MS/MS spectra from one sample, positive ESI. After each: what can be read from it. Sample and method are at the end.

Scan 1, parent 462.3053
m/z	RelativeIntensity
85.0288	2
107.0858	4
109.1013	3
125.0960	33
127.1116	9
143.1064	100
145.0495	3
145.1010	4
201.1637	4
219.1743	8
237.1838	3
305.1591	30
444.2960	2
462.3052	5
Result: Likely formula C23H40O8 ([M+NH4]+, ion C23H44NO8+). This scan alone may not settle the call. Estimated probability 0.74. RT = 306 s

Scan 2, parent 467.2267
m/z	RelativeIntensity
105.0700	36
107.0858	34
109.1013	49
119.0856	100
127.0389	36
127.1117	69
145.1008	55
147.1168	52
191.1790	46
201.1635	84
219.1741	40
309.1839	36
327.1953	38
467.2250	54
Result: Low-mass fragments fit 147.1168 C11H15+, 145.1008 C11H13+, 119.0856 C9H11+. Candidate ion formulas, none certain: C24H35O9+ 0.90. The first would be C24H34O9 as [M+H]+. RT = 307 s

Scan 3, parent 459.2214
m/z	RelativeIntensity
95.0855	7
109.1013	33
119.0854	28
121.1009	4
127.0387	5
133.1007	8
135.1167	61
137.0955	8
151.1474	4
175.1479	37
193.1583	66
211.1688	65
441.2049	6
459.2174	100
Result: Mass differences fit C12H20O10 to 135.1167. Low-mass fragments fit 135.1167 C10H15+, 119.0854 C9H11+, 109.1013 C8H13+. Candidate ion formulas, none certain: C22H35O10+ 0.56. The first would be C22H34O10 as [M+H]+. RT = 307 s

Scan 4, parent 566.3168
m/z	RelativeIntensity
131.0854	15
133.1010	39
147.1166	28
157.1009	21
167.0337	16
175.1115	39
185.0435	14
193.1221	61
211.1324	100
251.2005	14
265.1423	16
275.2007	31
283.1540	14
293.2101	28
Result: Likely formula C26H44O12 ([M+NH4]+, ion C26H48NO12+). Estimated probability 0.84. RT = 308 s

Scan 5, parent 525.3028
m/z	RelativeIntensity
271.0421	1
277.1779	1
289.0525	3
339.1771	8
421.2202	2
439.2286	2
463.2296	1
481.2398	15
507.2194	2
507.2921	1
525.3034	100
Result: Best ion formula, uncertain: C26H46NaO9+. Estimated probability 0.53. RT = 308 s

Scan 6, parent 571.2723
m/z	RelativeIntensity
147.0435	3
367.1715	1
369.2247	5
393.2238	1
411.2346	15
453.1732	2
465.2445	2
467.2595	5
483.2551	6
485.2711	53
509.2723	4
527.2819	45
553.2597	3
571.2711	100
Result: Mass differences fit CO2 to 527.2819, C3H2O3 to 485.2711. Likely formula C26H44O12 ([M+Na]+, ion C26H44NaO12+). Estimated probability 0.79. RT = 308 s

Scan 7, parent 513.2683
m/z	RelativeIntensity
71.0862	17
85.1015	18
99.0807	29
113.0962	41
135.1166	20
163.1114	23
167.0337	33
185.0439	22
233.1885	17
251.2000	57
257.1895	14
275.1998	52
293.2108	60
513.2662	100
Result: Low-mass fragments fit 135.1166 C10H15+, 113.0962 C7H13O+, 99.0807 C6H11O+. Candidate ion formulas, none certain: C26H41O10+ 0.70. RT = 309 s

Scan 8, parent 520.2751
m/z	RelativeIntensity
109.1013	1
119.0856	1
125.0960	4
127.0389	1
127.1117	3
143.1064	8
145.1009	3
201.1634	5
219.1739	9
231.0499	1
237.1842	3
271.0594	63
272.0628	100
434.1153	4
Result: Likely formula C24H38O11 ([M+NH4]+, ion C24H42NO11+). RT = 309 s

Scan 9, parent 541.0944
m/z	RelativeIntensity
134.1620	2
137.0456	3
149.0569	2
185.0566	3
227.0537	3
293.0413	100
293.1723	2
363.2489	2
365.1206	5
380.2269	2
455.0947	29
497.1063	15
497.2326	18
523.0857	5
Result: Mass differences fit CO2 to 497.1063, C3H2O3 to 455.0947. [M+Na]+ of C24H22O13; probably O=C(O)CC(=O)OCC1OC(Oc2cc(O)c3c(=O)cc(-c4ccc(O)cc4)oc3c2)C(O)C(O)C1O or a near isomer. Estimated probability 0.81. RT = 311 s.
Ranked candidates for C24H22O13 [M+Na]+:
16% O=C(O)CC(=O)OCC1OC(Oc2cc(O)c3c(=O)cc(-c4ccc(O)cc4)oc3c2)C(O)C(O)C1O
6% Malonylgenistin, O=C(O)CC(=O)OCC1OC(Oc2cc(O)c3c(=O)c(-c4ccc(O)cc4)coc3c2)C(O)C(O)C1O
78% other

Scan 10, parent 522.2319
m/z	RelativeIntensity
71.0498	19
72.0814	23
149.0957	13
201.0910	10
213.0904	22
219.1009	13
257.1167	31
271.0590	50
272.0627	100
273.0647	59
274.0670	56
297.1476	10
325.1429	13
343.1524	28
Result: Best ion formula, uncertain: C26H36NO10+. This scan alone may not settle the call. Estimated probability 0.72. RT = 311 s

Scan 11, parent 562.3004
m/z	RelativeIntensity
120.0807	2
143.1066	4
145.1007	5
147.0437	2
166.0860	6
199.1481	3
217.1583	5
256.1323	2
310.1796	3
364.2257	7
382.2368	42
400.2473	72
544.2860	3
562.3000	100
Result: Mass differences fit C6H10O5 to 400.2473, C6H12O6 to 382.2368. Low-mass fragments fit 145.1007 C11H13+. Candidate ion formulas, none certain: C30H44NO9+ 0.88. The first would be C30H43NO9 as [M+H]+. RT = 312 s

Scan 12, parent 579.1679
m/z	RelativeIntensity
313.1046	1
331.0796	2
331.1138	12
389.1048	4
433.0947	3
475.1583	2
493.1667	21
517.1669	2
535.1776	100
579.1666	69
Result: Mass differences fit CO2 to 535.1776, C3H2O3 to 493.1667. Likely formula C25H32O14 ([M+Na]+, ion C25H32NaO14+). Estimated probability 0.87. RT = 314 s

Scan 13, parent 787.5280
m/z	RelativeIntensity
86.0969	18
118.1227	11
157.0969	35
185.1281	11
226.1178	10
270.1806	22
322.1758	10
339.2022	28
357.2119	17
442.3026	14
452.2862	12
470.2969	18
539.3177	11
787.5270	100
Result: Likely formula C37H70N8O10 ([M+H]+, ion C37H71N8O10+). Estimated probability 0.73. RT = 314 s

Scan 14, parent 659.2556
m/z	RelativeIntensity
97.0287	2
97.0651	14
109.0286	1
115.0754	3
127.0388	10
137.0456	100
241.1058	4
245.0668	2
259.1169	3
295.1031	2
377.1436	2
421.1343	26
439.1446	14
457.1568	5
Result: Best ion formula, uncertain: C30H43O16+. This scan alone may not settle the call. RT = 314 s

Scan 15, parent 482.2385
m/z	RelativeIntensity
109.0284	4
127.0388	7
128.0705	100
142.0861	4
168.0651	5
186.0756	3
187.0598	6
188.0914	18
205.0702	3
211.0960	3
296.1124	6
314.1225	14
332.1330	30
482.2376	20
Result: Best ion formula, uncertain: C24H36NO9+. Estimated probability 0.74. RT = 318 s

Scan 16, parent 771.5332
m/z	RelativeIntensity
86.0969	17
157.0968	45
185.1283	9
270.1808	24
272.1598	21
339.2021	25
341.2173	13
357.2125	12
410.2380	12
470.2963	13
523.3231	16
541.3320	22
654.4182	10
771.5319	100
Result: Low-mass fragments fit 86.0969 C5H12N+. RT = 321 s

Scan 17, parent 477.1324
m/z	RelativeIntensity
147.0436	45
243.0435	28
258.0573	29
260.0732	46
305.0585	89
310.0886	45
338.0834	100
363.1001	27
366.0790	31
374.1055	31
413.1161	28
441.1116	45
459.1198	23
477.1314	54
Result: Mass differences fit 2 H2O to 441.1116, CH2O2 + H2O to 413.1161. Candidate ion formulas, none certain: C22H25N2O8S+ 0.50. RT = 326 s

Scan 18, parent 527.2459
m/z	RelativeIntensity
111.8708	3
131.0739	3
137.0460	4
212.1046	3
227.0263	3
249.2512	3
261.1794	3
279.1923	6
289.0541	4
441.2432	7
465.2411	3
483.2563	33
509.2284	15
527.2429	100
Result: Mass differences fit CO2 to 483.2563. Low-mass fragments fit 137.0460 C5H5N4O+. RT = 326 s

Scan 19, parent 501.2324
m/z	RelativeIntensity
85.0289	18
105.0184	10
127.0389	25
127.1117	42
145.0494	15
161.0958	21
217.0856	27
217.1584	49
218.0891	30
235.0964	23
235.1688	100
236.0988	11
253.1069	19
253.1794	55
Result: Best ion formula, uncertain: C24H37O11+. Estimated probability 0.81. RT = 330 s

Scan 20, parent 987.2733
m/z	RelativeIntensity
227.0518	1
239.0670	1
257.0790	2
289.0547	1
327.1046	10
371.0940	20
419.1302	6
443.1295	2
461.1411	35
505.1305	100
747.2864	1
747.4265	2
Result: Best ion formula, uncertain: C44H52NaO24+. This ion alone may not settle the call. Estimated probability 0.76. RT = 334 s

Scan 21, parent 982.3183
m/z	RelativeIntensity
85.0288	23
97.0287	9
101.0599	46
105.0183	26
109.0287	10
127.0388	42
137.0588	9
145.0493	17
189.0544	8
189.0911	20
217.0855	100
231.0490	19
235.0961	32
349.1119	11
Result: Low-mass fragments fit 105.0183 C3H5O4+, 101.0599 C5H9O2+, 85.0288 C4H5O2+. RT = 334 s

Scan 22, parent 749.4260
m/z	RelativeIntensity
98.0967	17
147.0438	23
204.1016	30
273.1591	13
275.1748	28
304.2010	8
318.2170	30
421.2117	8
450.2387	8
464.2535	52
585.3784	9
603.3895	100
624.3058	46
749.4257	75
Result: Low-mass fragments fit 98.0967 C6H12N+. RT = 337 s

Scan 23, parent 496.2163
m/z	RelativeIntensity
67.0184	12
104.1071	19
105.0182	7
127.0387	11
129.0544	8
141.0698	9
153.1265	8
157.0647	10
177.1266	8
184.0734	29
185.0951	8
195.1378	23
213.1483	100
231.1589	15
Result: Low-mass fragments fit 141.0698 C11H9+, 104.1071 C5H14NO+, 67.0184 C4H3O+. RT = 337 s

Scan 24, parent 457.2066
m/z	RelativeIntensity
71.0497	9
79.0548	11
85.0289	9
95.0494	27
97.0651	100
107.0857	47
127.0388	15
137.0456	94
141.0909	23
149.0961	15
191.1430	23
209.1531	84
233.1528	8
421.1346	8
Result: Best ion formula, uncertain: C22H33O10+. Estimated probability 0.63. RT = 345 s

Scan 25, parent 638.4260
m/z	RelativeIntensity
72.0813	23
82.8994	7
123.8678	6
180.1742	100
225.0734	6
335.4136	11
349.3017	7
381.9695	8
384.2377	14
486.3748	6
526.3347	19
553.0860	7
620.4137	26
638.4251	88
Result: Best ion formula, uncertain: C35H60NO9+. Estimated probability 0.36. RT = 347 s

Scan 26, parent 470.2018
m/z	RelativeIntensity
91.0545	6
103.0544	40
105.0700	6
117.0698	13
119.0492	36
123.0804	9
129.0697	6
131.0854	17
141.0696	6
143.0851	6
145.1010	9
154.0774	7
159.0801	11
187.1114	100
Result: Best ion formula, uncertain: C22H32NO10+. Estimated probability 0.53. RT = 348 s

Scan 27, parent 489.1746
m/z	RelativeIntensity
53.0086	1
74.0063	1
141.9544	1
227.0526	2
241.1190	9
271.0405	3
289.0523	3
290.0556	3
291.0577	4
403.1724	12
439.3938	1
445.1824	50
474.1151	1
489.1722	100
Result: Likely formula C23H30O10 ([M+Na]+, ion C23H30NaO10+). Estimated probability 0.77. RT = 351 s

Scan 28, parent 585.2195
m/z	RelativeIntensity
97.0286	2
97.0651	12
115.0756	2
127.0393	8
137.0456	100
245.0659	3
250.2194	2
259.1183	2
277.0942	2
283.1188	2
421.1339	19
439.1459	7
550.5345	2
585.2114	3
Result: Low-mass fragments fit 127.0393 C6H7O3+, 97.0651 C6H9O+. RT = 351 s

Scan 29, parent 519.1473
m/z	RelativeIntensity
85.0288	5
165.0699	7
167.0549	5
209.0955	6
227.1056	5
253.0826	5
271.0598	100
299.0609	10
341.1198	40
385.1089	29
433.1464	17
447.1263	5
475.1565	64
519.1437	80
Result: Mass differences fit CO2 to 475.1565, C3H2O3 to 433.1464. Low-mass fragments fit 85.0288 C4H5O2+. Candidate ion formulas, none certain: C23H28NaO12+ 0.47. RT = 351 s

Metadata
Source: Chamaemelum nobile
Instrument: Orbitrap Fusion
Study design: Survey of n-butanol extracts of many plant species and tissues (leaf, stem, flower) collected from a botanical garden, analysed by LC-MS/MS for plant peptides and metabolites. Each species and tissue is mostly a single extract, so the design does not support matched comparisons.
Material: flower
Setting: botanical garden, adult live plants
Project: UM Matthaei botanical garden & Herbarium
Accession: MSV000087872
